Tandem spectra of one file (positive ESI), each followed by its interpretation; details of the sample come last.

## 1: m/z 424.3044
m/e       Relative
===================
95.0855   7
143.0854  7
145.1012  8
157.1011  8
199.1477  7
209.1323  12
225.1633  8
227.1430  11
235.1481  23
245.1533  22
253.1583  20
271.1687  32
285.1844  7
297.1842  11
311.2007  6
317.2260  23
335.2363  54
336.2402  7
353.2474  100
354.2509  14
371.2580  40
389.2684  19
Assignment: Neutral losses: H2O + NH3 to 389.2684. Fragments: 389.2684 C24H37O4+, 371.2580 C24H35O3+, 353.2474 C24H33O2+, 335.2363 C24H31O+. [M+NH4]+ of C24H38O5; best candidate, uncertain: 7-Ketodeoxycholic acid, CC(CCC(=O)O)C1CCC2C3C(=O)CC4CC(O)CCC4(C)C3CC(O)C12C. Class: Steroids and steroid derivatives. Eluted at 4.6 min.
Structure candidates for C24H38O5 [M+NH4]+, most likely first: 7-Ketodeoxycholic acid, CC(CCC(=O)O)C1CCC2C3C(=O)CC4CC(O)CCC4(C)C3CC(O)C12C 0.67; none of these 0.33

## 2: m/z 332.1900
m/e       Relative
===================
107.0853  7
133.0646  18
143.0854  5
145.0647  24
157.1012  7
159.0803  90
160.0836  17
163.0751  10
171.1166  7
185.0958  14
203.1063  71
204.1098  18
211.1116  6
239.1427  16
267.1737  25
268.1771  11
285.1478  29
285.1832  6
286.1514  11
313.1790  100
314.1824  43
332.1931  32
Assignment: Reads as calcium adduct ion (CaC18H30NO2+). Eluted at 4.6 min.

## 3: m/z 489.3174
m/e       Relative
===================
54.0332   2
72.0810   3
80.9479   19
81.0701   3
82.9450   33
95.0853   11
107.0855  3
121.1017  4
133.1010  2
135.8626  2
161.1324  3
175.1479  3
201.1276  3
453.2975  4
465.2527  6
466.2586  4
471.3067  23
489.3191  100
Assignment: Neutral losses: H2O to 471.3067, 2 H2O to 453.2975. Peaks explained: 471.3067 C27H44NaO5+, 121.1017 C9H13+, 95.0853 C7H11+, 81.0701 C6H9+. Tentative composition C27H46NaO6+. Eluted at 4.6 min.

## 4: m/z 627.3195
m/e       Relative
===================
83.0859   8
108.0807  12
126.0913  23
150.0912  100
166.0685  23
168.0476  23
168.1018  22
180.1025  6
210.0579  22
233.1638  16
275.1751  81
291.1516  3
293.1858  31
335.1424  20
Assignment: Fragments: 293.1858 C16H25N2O3+, 275.1751 C16H23N2O2+, 150.0912 C9H12NO+, 126.0913 C7H12NO+. Tentative composition C33H47N4O6S+. Eluted at 4.6 min.

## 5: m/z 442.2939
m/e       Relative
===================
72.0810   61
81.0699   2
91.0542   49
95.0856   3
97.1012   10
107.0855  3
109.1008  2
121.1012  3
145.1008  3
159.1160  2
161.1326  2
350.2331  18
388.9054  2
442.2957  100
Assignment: Main product ions: 350.2331 C20H32NO4+, 91.0542 C7H7+, 72.0810 C4H10N+. Tentative composition C27H40NO4+. Eluted at 4.6 min.
Structure candidates for C27H40NO4 [M]+, most likely first: CC(C)(CC(C)(C)c1ccc(OCCOCC[N+](C)(C)Cc2ccccc2)cc1)C(=O)O (in silico) 0.12; none of these 0.88

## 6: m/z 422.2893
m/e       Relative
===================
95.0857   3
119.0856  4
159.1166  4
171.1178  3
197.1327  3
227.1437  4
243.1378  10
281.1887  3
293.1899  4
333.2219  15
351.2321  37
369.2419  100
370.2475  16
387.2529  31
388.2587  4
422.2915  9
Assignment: Neutral losses: H2O + NH3 to 387.2529. Peaks explained: 387.2529 C24H35O4+, 369.2419 C24H33O3+, 351.2321 C24H31O2+, 333.2219 C24H29O+, 293.1899 C21H25O+, 119.0856 C9H11+. [M+NH4]+ of C24H36O5; a weak lead is 3a-7,12-diketo-cholanic-acid, CC(CCC(=O)O)C1CCC2C3C(=O)CC4CC(O)CCC4(C)C3CC(=O)C12C or something close to it. Class: Steroids and steroid derivatives. Eluted at 4.7 min.
Structure candidates for C24H36O5 [M+NH4]+, most likely first: 3a-7,12-diketo-cholanic-acid, CC(CCC(=O)O)C1CCC2C3C(=O)CC4CC(O)CCC4(C)C3CC(=O)C12C 0.45; none of these 0.55

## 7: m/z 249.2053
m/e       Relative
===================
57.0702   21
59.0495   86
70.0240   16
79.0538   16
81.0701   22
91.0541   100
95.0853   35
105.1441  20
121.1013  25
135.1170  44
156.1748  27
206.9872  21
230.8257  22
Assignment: Likely formula C13H28O4 ([M+H]+, ion C13H29O4+). Class: Organooxygen compounds. A better scan would help confirm this. Eluted at 4.7 min.
Structure candidates for C13H28O4 [M+H]+, most likely first: Tri(propylene glycol) butyl ether, CCCCOCC(C)OCC(C)OCC(C)O 0.10; 2-[2-(2-butoxypropoxy)propoxy]propan-1-ol, CCCCOC(C)COC(C)COC(C)CO 0.03; 3-[3-(3-butoxypropoxy)propoxy]propan-1-ol, CCCCOCCCOCCCOCCCO 0.03; none of these 0.84

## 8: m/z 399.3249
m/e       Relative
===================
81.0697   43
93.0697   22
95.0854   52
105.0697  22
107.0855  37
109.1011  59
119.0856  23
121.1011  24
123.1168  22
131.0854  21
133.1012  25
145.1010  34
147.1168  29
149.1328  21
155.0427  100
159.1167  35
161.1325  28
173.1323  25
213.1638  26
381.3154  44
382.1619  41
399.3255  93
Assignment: Neutral losses: H2O to 381.3154. Fragment formulas: 381.3154 C27H41O+, 159.1167 C12H15+, 109.1011 C8H13+, 107.0855 C8H11+, 95.0854 C7H11+, 81.0697 C6H9+. The ion is C27H43O2+. Eluted at 4.7 min.
Structure candidates, most likely first: CC(C=O)=CCCC(C)C1CCC2C3CC=C4CC(O)CCC4(C)C3CCC12C as [M+H]+ 0.06; 24-keto-25dehydrocholesterol, C=C(C)C(=O)CCC(C)C1CCC2C3CC=C4CC(O)CCC4(C)C3CCC12C as [M+H]+ 0.05; CC(=O)CCCC=C(C)C1CCC2C3CC=C4CC(O)CCC4(C)C3CCC12C as [M+H]+ 0.04; Secalciferol, C=C1CCC(O)CC1=CC=C1CCCC2(C)C1CCC2C(C)CCC(O)C(C)(C)O as [M+H-H2O]+ 0.04; Abscisterol F, C=C(CC=CC1CCC2C3=CCC4CC(O)CCC4(CO)C3CCC12C)C(C)C as [M+H]+ 0.03; none of these 0.78

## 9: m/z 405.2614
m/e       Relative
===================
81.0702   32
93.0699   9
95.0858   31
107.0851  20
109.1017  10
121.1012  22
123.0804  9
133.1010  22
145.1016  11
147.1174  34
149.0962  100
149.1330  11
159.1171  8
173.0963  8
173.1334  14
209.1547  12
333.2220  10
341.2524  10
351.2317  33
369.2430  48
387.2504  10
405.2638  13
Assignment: Neutral losses: H2O to 387.2504, 3 H2O to 351.2317. Tentative composition C24H37O5+. Eluted at 4.7 min.

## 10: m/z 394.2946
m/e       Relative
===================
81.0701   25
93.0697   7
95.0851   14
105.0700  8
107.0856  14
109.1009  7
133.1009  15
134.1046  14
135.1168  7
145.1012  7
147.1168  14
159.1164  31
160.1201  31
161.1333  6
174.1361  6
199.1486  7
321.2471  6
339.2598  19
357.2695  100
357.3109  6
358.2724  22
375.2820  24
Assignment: Low-mass fragments fit 159.1164 C12H15+, 133.1009 C10H13+, 81.0701 C6H9+. Formula: undetermined. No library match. Eluted at 4.7 min.

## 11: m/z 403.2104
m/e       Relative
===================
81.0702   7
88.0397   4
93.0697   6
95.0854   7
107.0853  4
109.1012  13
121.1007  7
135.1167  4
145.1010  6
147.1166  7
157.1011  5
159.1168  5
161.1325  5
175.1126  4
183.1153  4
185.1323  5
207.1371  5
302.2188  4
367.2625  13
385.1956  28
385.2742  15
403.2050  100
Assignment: Low-mass fragments fit 147.1166 C11H15+, 109.1012 C8H13+, 81.0702 C6H9+. Formula: undetermined. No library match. Eluted at 4.7 min.

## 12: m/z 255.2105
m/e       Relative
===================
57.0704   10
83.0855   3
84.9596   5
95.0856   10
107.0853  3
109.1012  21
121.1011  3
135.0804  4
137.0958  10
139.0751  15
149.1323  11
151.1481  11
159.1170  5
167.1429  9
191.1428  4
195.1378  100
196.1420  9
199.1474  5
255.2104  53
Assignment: The ion is C19H27+. A better scan would help confirm this. Much of the strong signal is not assigned to this ion. Eluted at 4.8 min.

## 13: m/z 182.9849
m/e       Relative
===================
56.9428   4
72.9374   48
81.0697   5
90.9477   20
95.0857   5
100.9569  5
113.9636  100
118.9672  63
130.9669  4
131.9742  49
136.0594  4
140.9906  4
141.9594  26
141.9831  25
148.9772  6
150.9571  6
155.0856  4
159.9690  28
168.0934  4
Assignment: Reads as inorganic or metal-containing ion. Eluted at 4.8 min.

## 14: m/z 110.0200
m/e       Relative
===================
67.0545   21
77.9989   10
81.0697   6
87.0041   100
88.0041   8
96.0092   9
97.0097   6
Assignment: Formula: undetermined. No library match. Eluted at 4.8 min.

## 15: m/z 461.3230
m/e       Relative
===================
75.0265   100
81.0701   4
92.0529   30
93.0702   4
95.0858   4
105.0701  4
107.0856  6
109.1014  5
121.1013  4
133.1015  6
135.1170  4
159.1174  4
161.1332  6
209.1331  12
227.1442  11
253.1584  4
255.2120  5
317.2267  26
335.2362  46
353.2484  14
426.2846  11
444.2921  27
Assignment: Low-mass fragments fit 161.1332 C12H17+, 133.1015 C10H13+, 107.0856 C8H11+. Formula: undetermined. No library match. Eluted at 4.8 min.

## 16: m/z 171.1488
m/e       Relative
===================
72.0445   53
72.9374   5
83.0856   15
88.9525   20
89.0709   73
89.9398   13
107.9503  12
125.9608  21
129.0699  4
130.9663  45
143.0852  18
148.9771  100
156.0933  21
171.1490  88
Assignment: Peaks explained: 89.0709 C3H9N2O+, 83.0856 C6H11+, 72.0445 C3H6NO+. Tentative composition C9H19N2O+. Eluted at 4.8 min.

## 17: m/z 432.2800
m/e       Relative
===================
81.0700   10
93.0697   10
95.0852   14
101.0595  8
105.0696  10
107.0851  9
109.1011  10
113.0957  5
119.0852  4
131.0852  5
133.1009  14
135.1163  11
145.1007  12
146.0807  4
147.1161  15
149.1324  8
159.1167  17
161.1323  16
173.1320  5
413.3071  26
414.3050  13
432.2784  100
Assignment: Tentative composition C24H40NaO5+. The selected precursor is its M+1 isotope peak. Eluted at 4.8 min.

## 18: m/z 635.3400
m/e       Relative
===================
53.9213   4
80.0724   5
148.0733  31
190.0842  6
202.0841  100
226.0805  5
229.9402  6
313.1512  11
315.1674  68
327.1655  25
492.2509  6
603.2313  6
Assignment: Assigned ions: 327.1655 C14H23N4O5+, 202.0841 C10H13NNaO2+, 148.0733 C7H11NNaO+. Tentative composition C33H48N4NaO7+. Eluted at 4.8 min.

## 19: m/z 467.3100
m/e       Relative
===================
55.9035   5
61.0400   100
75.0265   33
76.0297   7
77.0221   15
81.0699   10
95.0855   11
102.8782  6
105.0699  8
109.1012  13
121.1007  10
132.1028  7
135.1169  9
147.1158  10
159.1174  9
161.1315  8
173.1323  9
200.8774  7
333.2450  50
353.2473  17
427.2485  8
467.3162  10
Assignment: Low-mass fragments fit 109.1012 C8H13+, 95.0855 C7H11+, 81.0699 C6H9+. Formula: undetermined. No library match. Eluted at 4.8 min.

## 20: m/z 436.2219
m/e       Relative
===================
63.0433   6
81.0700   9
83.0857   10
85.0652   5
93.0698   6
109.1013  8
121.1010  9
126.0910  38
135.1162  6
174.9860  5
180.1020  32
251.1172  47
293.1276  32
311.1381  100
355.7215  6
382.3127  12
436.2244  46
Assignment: Formula candidates: C25H30N3O4+, score 0.78. If right, neutral C25H29N3O4, [M+H]+. Under C25H30N3O4+: peaks explained: 311.1381 C18H19N2O3+, 293.1276 C18H17N2O2+, 251.1172 C16H15N2O+, 126.0910 C7H12NO+. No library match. Eluted at 4.9 min.

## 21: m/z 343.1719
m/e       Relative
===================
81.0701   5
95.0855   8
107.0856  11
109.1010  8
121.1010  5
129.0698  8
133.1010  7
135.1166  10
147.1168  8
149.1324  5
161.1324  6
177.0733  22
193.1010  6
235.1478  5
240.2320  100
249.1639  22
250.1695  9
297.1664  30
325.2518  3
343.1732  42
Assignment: Neutral losses: CH2O2 to 297.1664. Low-mass fragments fit 135.1166 C10H15+, 129.0698 C10H9+, 107.0856 C8H11+. Formula: undetermined. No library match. Eluted at 4.9 min.

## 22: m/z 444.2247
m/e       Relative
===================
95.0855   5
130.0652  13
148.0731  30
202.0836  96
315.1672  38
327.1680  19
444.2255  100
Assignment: Fragments: 315.1672 C16H24N2NaO3+, 202.0836 C10H13NNaO2+. Tentative composition C25H31N3NaO3+. Class: Indoles and derivatives. Eluted at 4.9 min.

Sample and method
Species: Rattus norvegicus
Acquired on: Q Exactive
Preparation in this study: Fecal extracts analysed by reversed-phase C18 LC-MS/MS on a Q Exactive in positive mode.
Material: feces
Treatment: control diet
Setting: chronic disruption of rhythms
Title: ONR Primary - Rat - fecal
